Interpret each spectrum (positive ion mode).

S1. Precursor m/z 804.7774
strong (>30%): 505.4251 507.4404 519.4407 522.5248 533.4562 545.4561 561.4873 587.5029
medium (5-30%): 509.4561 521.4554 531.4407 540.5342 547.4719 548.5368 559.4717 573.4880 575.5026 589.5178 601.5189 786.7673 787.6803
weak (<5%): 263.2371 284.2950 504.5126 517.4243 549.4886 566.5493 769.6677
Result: Best ion formula, uncertain: C52H102NO4+. Much of the strong signal is not assigned to this ion. It comes off at 9.6 min.

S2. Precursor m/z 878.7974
strong (>30%): 878.7961
medium (5-30%): 576.5046 577.5115 578.5126 579.5234 580.5270 603.5277 604.5276 605.5290
weak (<5%): 263.2472 315.2843 341.2902 575.4782 575.5084 581.5239 601.5187 602.5180 606.5472 607.5408 843.7750 861.7658
Result: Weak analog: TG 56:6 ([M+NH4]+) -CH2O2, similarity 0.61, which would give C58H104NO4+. It comes off at 10.4 min.

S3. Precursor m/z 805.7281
strong (>30%): 523.4737 [C33H63O4+] 549.4860 [C35H65O4+] 577.5106 805.7371 [C51H97O6+ precursor]
medium (5-30%): 523.4530 548.4831 549.4636 549.5306 551.4997 [C35H67O4+]
weak (<5%): 521.4758
Result: Best ion formula, uncertain: C51H97O6+. It comes off at 10.3 min.

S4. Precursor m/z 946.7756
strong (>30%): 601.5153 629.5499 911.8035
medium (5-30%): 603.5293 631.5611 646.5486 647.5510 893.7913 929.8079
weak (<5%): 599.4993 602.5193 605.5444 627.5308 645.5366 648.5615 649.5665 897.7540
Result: Best ion formula, uncertain: C61H102NO6+. What was isolated is the M+2 isotope of that ion. It comes off at 9.6 min.

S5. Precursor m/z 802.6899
strong (>30%): 802.6914 [C50H92NO6+ precursor]
medium (5-30%): 503.4079 [C32H55O4+] 505.4243 [C32H57O4+] 507.4396 [C32H59O4+] 517.4252 [C33H57O4+] 522.5231 [C34H68NO2+] 531.4415 [C34H59O4+] 559.4714 [C36H63O4+] 579.5240 585.4831 587.5005 [C38H67O4+] 599.5030 [C39H67O4+] 601.5174 [C39H69O4+] 784.7488 785.6602 [C50H89O6+]
weak (<5%): 519.4379 [C33H59O4+] 520.5093 [C34H66NO2+] 529.4209 540.5353 [C34H70NO3+] 543.4387 [C35H59O4+] 545.4580 [C35H61O4+] 546.5240 [C36H68NO2+] 547.4703 [C35H63O4+] 557.4549 [C36H61O4+] 571.4741 [C37H63O4+] 573.4876 [C37H65O4+] 578.5206 [C36H68NO4+] 767.6531 [C50H87O5+]
Result: Best ion formula, uncertain: C50H92NO6+. It comes off at 9.5 min.

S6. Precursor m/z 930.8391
strong (>30%): 930.8462 [C59H112NO6+ precursor]
medium (5-30%): 74.0991 88.1149 102.1288 601.5150 [C39H69O4+] 603.5271
weak (<5%): 100.1134 601.4857 603.5478 913.7834
Result: Best ion formula, uncertain: C59H112NO6+. It comes off at 10.4 min.

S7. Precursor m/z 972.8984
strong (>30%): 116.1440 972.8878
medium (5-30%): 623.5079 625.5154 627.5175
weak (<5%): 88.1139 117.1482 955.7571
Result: Best ion formula, uncertain: C62H118NO6+. It comes off at 10.3 min.

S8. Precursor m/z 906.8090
strong (>30%): 589.5176 [C38H69O4+] 591.5335 [C38H71O4+] 601.5166 615.5323 871.7733 [C56H103O6+] 906.7985
medium (5-30%): 575.5027 [C37H67O4+] 577.5184 [C37H69O4+] 587.5025 603.5351 [C39H71O4+] 607.5045 633.5081 853.7599 [C56H101O5+] 889.7723
weak (<5%): 590.5212 605.5444 617.5463 [C40H73O4+] 619.5197 889.6894
Result: Best ion formula, uncertain: C56H108NO7+. It comes off at 9.4 min.

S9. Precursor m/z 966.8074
strong (>30%): 966.8079 [C61H108NO7+ precursor]
medium (5-30%): 601.5117 617.5167 [C39H69O5+] 619.5289 [C39H71O5+] 651.5283 653.5443 667.5294 [C43H71O5+] 669.5350 931.7654 949.7742
weak (<5%): 329.2458 [C22H33O2+] 339.2880 [C21H39O3+] 591.4910 603.5281 604.5295 [C38H70NO4+] 605.5447 615.5185 [C36H71O7+] 621.5486 [C39H73O5+] 625.5309 627.5276 645.5330 665.5036 679.5369 [C44H71O5+] 693.5377 693.5597 921.7470 948.7734 949.8203
Result: Best ion formula, uncertain: C61H108NO7+. It comes off at 9.5 min.

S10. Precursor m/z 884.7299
strong (>30%): 575.5021 [C37H67O4+]
medium (5-30%): 549.4839 [C35H65O4+] 573.4844 [C37H65O4+] 601.5190 [C39H69O4+] 611.4652 [C39H63O5+] 867.7033 [C55H95O7+]
weak (<5%): 88.1136 313.2739 577.5164 587.4717 599.5045 [C39H67O4+] 600.5074 603.5373 625.5181 [C41H69O4+] 849.6964 [C55H93O6+]
Result: Best ion formula, uncertain: C55H98NO7+. It comes off at 9.5 min.

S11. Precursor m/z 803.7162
strong (>30%): 521.4556 [C33H61O4+] 523.4744 [C33H63O4+] 547.4681 803.7094 [C51H95O6+ precursor]
medium (5-30%): 313.2830 549.4651 549.4863 [C35H65O4+] 575.4991 603.5314 [C39H71O4+] 785.7084 [C51H93O5+]
weak (<5%): 263.2277 265.2471 311.2623 319.2739 575.5370 [C38H71O3+] 577.5076
Result: The ion is C51H95O6+. Likely class: Glycerolipids. It comes off at 10.0 min.

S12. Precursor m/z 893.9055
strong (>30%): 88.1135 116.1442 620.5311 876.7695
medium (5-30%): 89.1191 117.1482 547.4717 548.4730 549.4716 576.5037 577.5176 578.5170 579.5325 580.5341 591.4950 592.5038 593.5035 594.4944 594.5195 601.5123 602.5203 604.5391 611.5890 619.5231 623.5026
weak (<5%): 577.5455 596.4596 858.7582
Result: By mass alone: 116.1442 C7H18N+, 88.1135 C5H14N+. It comes off at 10.0 min.

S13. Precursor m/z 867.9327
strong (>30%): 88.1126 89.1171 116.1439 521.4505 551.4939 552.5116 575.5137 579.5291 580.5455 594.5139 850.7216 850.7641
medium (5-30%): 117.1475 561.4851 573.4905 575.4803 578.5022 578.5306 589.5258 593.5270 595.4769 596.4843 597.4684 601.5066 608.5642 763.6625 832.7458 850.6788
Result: By mass alone: 116.1439 C7H18N+, 88.1126 C5H14N+. It comes off at 9.9 min.

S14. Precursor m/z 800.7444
strong (>30%): 527.4095 577.5186 [C37H69O4+]
medium (5-30%): 161.1333 [C12H17+] 501.3932 520.5078 [C34H66NO2+]
Result: Best ion formula, uncertain: C52H98NO4+. A better scan would help confirm this. It comes off at 9.5 min.
Structure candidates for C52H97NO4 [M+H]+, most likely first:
CCCCCC=CCC=CCCCCCCCC(=O)OCC(NC(=O)CCCCCCCCCCCCCCC)C(O)C=CCCCCCCCCCCCCC (in silico): 11%
something else: 89%

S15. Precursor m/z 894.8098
strong (>30%): 577.5175 [C37H69O4+] 579.5287 603.5338 621.5357
medium (5-30%): 575.5026 578.5224 593.5096 594.5169 595.5193 596.4731 597.4819 598.4902 599.4933 [C35H67O7+] 605.5491 [C39H73O4+] 619.5284 620.5319 859.7731 [C55H103O6+] 877.7737
weak (<5%): 845.7209
Result: Best ion formula, uncertain: C55H108NO7+. Likely class: Glycerolipids. It comes off at 9.6 min.

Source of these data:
Organism: Homo sapiens
Sample metadata: dose: 1 uM; time: 7 days; method: positive ion mode; material: white adipose tissue
Project: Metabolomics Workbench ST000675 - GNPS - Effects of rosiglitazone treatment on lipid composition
